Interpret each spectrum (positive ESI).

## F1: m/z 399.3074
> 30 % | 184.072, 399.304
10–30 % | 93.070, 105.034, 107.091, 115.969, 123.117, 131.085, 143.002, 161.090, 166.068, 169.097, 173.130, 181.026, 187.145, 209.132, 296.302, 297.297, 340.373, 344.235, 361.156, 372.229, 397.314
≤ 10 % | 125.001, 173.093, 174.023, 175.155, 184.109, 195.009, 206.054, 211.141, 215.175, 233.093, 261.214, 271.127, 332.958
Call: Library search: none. No confident formula. Small ions: 131.085 C10H11+, 123.117 C9H15+, 93.070 C7H9+. Eluted at 476 s.

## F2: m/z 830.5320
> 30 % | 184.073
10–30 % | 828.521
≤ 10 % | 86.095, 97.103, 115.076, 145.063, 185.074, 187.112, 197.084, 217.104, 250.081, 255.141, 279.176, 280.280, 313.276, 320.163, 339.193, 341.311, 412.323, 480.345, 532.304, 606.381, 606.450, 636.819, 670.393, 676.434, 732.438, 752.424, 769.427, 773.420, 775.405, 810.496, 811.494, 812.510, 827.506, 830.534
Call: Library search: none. No confident formula. Small ions: 115.076 C6H11O2+, 86.095 C5H12N+. Eluted at 476 s.

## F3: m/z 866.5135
> 30 % | 184.073
≤ 10 % | 104.105, 104.125, 125.000 [C2H6O4P+], 146.982, 151.081, 175.110, 185.079, 222.082, 223.090, 241.117, 342.312, 496.340, 497.336, 564.849, 582.273, 584.876, 651.490, 695.441, 743.578, 752.420, 809.474, 810.437, 812.473, 821.458, 834.520, 848.503 [C46H75NO11P+ (H2O lost)], 849.532, 850.492 [C45H73NO12P+ (CH4 lost)], 850.528, 852.535, 862.498, 863.540, 864.441, 864.570, 866.503
Call: Tentative composition C46H77NO12P+. Eluted at 481 s.
Chance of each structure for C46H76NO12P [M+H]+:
  CCC=CCC(O)C=CC=CC=CC=CC(O)C(O)CCCC(=O)OCC(COP(=O)([O-])OCC[N+](C)(C)C)OC(=O)CCCCCCCCc1oc(CCC)c(C)c1C, p=9%
  CCC=CCC(O)C=CC=CC=CC=CC(O)C(O)CCCC(=O)OC(COC(=O)CCCCCCCCc1oc(CCC)c(C)c1C)COP(=O)([O-])OCC[N+](C)(C)C, p=8%
  none of these, p=83%

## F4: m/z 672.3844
> 30 % | 184.073, 489.318, 613.312 [C29H51NaO10P+ (C3H9N lost)]
10–30 % | 125.006, 146.983 [C2H5NaO4P+], 187.080, 291.139 [C20H19O2+], 377.268, 467.329, 490.311, 490.346 [C29H49NO3P+], 672.388 [precursor]
≤ 10 % | 86.098, 103.910, 109.062 [C5H10NaO+], 161.969, 164.012, 185.080 [C7H14NaO4+], 192.918, 305.211 [C19H29O3+], 310.302, 339.303, 373.230, 378.762, 382.426, 421.308, 435.374, 447.203, 447.300 [C25H45NaO3P+], 467.471, 468.334, 501.988, 506.384, 548.397, 601.988, 669.331
Call: Tentative composition C32H60NNaO10P+. Eluted at 488 s.

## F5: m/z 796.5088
> 30 % | 184.073
10–30 % | 652.535, 780.530
≤ 10 % | 95.085 [C7H11+], 125.006, 133.100 [C10H13+], 137.060 [C8H9O2+], 137.151, 159.119, 179.086 [C14H11+], 184.001 [C3H7NO6P+], 185.076, 186.075, 197.133 [C15H17+], 198.063, 206.119, 242.150 [C9H25NO4P+], 279.259, 335.899, 337.270, 342.334 [C21H44NO2+], 355.238 [C20H36O3P+], 387.278, 406.155, 441.334, 496.337 [C24H51NO7P+], 523.403, 620.390 [C31H59NO9P+], 637.489, 651.530, 654.477, 737.470, 781.516, 793.563, 794.493, 796.509 [precursor]
Call: A weak lead: PS 37:5, C43H74NO10P, [M+H]+. Eluted at 543 s.

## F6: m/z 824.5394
> 30 % | 184.073
10–30 % | 98.942, 185.077, 822.008, 822.537, 822.579
≤ 10 % | 81.070 [C6H9+], 98.985 [H4O4P+], 155.836, 157.111, 184.114, 186.075, 186.129, 189.122, 200.119, 215.149, 239.187, 258.256, 305.083 [C19H13O4+], 337.270, 342.308, 350.232 [C20H32NO4+], 393.262 [C23H37O5+], 395.315 [C24H43O4+], 436.295, 582.316 [C30H49NO8P+], 595.383, 606.396 [C34H57NO6P+], 613.478, 616.393, 638.567, 666.497, 681.514, 808.569, 821.546, 821.647
Call: Tentative composition C45H79NO10P+. Eluted at 554 s.

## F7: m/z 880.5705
> 30 % | 184.073
10–30 % | 880.572 [precursor]
≤ 10 % | 84.867, 124.999, 127.047, 133.105, 163.105, 185.074, 217.936, 228.199, 247.234, 251.169, 258.196, 281.169, 298.147, 305.981, 306.980, 315.210, 341.300, 394.300, 446.716, 459.746, 483.308, 525.367, 566.267, 605.539, 634.954, 679.471 [C39H68O7P+], 679.530, 730.770, 762.494, 817.452, 824.528, 862.561 [C48H81NO10P+ (H2O lost)], 862.787, 878.549
Call: Likely formula C48H82NO11P ([M+H]+, ion C48H83NO11P+). Class: Glycerophospholipids. Eluted at 561 s.
Chance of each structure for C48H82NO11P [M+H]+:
  PC(20:4(5Z,8Z,11Z,14Z)/PGD1), CCCCCC=CCC=CCC=CCC=CCCCC(=O)OCC(COP(=O)([O-])OCC[N+](C)(C)C)OC(=O)CCCCCCC1C(O)CC(=O)C1C=CC(O)CCCCC, p=6%
  PC(20:4(8Z,11Z,14Z,17Z)/PGE1), CCC=CCC=CCC=CCC=CCCCCCCC(=O)OCC(COP(=O)([O-])OCC[N+](C)(C)C)OC(=O)CCCCCCC1C(=O)CC(O)C1C=CC(O)CCCCC, p=6%
  none of these, p=88%

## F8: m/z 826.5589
> 30 % | 184.073
10–30 % | 185.076, 808.549 [C45H79NO9P+ (H2O lost)]
≤ 10 % | 104.107 [C5H14NO+], 115.961, 130.077, 146.982, 158.970, 182.089, 186.075, 191.125, 203.130, 243.277, 257.120, 325.262, 394.730, 421.275 [C28H37O3+], 479.226, 529.221 [C25H38O10P+], 574.966, 618.556, 637.531 [C39H74O4P+], 647.487 [C39H67O7+], 661.907, 678.208, 679.492, 689.660, 769.250, 809.552, 810.544, 812.589, 822.535, 823.570, 824.551, 824.643, 826.557 [precursor]
Call: Tentative composition C45H81NO10P+. Class: Glycerophospholipids. Eluted at 561 s.

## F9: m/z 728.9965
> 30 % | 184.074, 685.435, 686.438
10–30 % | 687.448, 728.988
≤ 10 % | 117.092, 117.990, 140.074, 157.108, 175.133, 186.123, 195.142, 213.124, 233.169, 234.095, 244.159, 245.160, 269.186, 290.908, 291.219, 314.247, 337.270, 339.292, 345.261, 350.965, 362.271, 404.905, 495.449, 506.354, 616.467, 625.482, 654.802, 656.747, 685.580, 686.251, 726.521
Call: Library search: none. No confident formula. Small ions: 157.108 C6H13N4O+, 117.092 C6H13O2+. Eluted at 568 s.

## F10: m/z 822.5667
> 30 % | 184.072
10–30 % | 176.062, 185.082 [C9H13O4+], 683.530, 685.428 [C36H64NO9P+•], 804.555 [C46H79NO8P+ (H2O lost)], 805.564 [C46H80NO8P+•], 822.555 [precursor]
≤ 10 % | 121.072, 140.032, 143.085 [C11H11+], 160.126, 173.130, 197.127, 202.935, 229.149, 240.175 [C17H22N+], 255.148, 266.156 [C18H20NO+], 280.816, 287.986, 345.682, 427.286, 443.780, 469.003, 477.331, 555.220, 573.119, 585.455 [C37H61O5+], 593.484, 625.468, 637.793, 640.934, 757.552, 804.566, 820.508
Call: A weak lead: PC 38:6;O, C46H80NO9P, [M+H]+. This scan alone may not settle the call. Eluted at 596 s.

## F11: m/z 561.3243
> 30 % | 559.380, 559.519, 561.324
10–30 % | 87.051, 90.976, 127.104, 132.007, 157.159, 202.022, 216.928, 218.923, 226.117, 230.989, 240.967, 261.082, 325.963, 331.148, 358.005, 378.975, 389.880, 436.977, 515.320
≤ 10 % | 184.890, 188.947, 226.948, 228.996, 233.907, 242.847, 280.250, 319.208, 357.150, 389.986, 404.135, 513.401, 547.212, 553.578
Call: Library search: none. No confident formula. Mass differences fit CH2O2 to 515.320. Small ions: 157.159 C10H21O+. Eluted at 741 s.

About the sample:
Source: Mus musculus
Instrument: maXis
Study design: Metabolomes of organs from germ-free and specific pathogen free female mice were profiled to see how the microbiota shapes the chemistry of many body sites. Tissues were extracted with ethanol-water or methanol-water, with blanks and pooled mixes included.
Run details: method: extraction ethanol-water (9:1); C18 positive ESI; health: healthy; genotype: germ free; extract: ethanol-water (9:1); sex: female
Dataset: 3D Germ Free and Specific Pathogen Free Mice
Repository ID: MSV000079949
